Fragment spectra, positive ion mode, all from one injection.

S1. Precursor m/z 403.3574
81.0714 [9] (C6H9+)
93.0722 [7]
95.0883 [6]
97.0638 [15]
105.0688 [8]
107.0869 [10] (C8H11+)
109.0643 [9] (C7H9O+)
111.0434 [7] (C6H7O2+)
119.0863 [14] (C9H11+)
121.1032 [11]
123.0414 [30]
123.0806 [11] (C8H11O+)
125.0617 [7]
133.1010 [15] (C10H13+)
135.0823 [15]
137.0601 [100]
147.1196 [11]
149.0964 [14] (C10H13O+)
149.1328 [15] (C11H17+)
155.0668 [6]
161.0964 [20] (C11H13O+)
164.1158 [7]
165.0507 [9]
165.0904 [6] (C10H13O2+)
183.0650 [8]
185.1301 [7]
189.1267 [15] (C13H17O+)
195.0995 [8]
197.0798 [17]
215.1794 [14] (C16H23+)
255.1208 [19]
255.2099 [12]
256.2169 [8]
273.2201 [23] (C19H29O+)
347.1858 [10]
401.2259 [7]
Likely delta-Tocopherol, Cc1cc(O)cc2c1OC(C)(CCCC(C)CCCC(C)CCCC(C)C)CC2 or a close isomer (C27H46O2, [M+H]+). It comes off at 9.0 min.
Candidates for C27H46O2 [M+H]+, with the chance of each: delta-Tocopherol, Cc1cc(O)cc2c1OC(C)(CCCC(C)CCCC(C)CCCC(C)C)CC2 (0.48); Cc1cc(O)cc2c1OC(C)C(CCCC(C)CCCC(C)CCCC(C)C)C2 (0.05); CC1=CC(=O)C=C(CCC(C)CCCC(C)CCCC(C)CCCC(C)C)C1=O (in silico) (0.04); Cc1cc2c(cc1O)CCC(C)(CCCC(C)CCCC(C)CCCC(C)C)O2 (0.04); 22R-hydroxycholesterol (LMST01010086), CC(C)CCC(O)C(C)C1CCC2C3CC=C4CC(O)CCC4(C)C3CCC12C (0.03); none of these (0.36)

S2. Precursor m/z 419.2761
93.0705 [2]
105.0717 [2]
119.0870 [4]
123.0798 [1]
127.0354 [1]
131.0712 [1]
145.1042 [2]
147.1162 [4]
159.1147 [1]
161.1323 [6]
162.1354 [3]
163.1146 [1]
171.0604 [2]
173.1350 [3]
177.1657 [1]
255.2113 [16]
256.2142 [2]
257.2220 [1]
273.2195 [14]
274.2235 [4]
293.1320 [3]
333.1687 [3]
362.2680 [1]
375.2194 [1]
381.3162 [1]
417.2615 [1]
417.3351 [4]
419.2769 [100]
Neutral losses: C6H10O4 to 273.2195. Low-mass fragments fit 119.0870 C9H11+, 93.0705 C7H9+. Ranked ion formulas (unconfirmed): C20H39N2O7+ 0.14. It comes off at 7.0 min.

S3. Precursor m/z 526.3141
85.1013 [4]
88.0413 [6]
89.0612 [6] (C4H9O2+)
98.9835 [6] (H4O4P+)
106.0507 [11] (C3H8NO3+)
121.0637 [8]
123.0411 [8]
123.0796 [3]
125.0921 [3]
135.1160 [4] (C10H15+)
139.0064 [4]
139.0749 [4]
155.0100 [16] (C3H8O5P+)
159.1166 [4] (C12H15+)
173.0213 [8] (C3H10O6P+)
181.0830 [5]
184.0744 [40] (C5H15NO4P+)
185.0813 [4]
195.0968 [8]
197.0769 [3]
209.0786 [5]
211.0956 [6] (C11H15O4+)
223.0939 [5]
237.1106 [4]
267.1239 [6]
267.2658 [6]
268.2659 [3]
269.1341 [4] (C21H17+)
285.2814 [5] (C18H37O2+)
291.2307 [6]
323.1512 [4]
341.3059 [100] (C21H41O3+)
342.3096 [31]
354.3000 [13] (C21H40NO3+)
355.3051 [6]
421.2695 [5]
Tentatively the lipid LPS 18:0 (C24H48NO9P, [M+H]+). It comes off at 7.0 min.

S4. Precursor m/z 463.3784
95.0872 [16]
109.1005 [14] (C8H13+)
123.0414 [31]
123.0798 [12] (C8H11O+)
123.1204 [13]
127.0388 [10] (C6H7O3+)
127.0759 [17] (C7H11O2+)
137.0594 [19]
139.0751 [100] (C8H11O2+)
140.0785 [10]
149.0945 [12]
151.0741 [24]
165.0917 [14] (C10H13O2+)
177.0905 [25]
179.0661 [11]
181.0829 [10]
183.0668 [14]
188.1154 [9]
191.0661 [9]
193.0834 [14]
193.1251 [10]
195.1017 [9]
213.1302 [9]
237.1092 [19]
255.1214 [17]
319.2973 [13]
347.1736 [9]
347.3332 [16] (C24H43O+)
351.1740 [10]
401.3436 [11] (C27H45O2+)
417.3745 [20] (C28H49O2+)
445.3691 [23] (C29H49O3+)
461.2776 [13]
461.3268 [11]
461.3564 [14]
463.3765 [19] (precursor)
Ion formula probably C29H51O4+. It comes off at 9.3 min.
Candidates for C29H50O4 [M+H]+, with the chance of each: Alpha-Tocospiro A, CC(=O)C1(O)C(C)=C(C)C(=O)C12CCC(C)(CCCC(C)CCCC(C)CCCC(C)C)O2 (0.16); none of these (0.84)

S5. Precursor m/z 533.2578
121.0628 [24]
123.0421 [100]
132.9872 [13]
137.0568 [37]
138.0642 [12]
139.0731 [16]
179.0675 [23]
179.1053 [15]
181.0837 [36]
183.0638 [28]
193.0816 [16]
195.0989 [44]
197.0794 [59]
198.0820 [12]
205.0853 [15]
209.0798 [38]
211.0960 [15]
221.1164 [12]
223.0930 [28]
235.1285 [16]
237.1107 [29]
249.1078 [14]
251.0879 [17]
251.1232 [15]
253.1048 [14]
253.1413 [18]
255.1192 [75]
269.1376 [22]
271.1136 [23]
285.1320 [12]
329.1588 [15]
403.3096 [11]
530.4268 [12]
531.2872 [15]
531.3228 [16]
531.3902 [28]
Ranked ion formulas (unconfirmed): C23H42NaO12+ 0.08. It comes off at 12.0 min.

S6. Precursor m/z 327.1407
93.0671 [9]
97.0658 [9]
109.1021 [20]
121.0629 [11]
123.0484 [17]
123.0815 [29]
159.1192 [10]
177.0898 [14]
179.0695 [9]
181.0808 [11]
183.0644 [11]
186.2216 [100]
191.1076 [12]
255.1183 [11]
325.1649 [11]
Low-mass fragments fit 123.0815 C8H11O+, 109.1021 C8H13+, 97.0658 C6H9O+. It comes off at 7.6 min.

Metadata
Source: Ceratotherium simum simum
MS platform: maXis
Preparation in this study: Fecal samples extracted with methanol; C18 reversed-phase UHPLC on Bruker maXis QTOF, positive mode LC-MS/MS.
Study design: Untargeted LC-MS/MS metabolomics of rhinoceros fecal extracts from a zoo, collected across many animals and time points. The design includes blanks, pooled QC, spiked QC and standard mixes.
Material: feces
Extract: methanol
Method: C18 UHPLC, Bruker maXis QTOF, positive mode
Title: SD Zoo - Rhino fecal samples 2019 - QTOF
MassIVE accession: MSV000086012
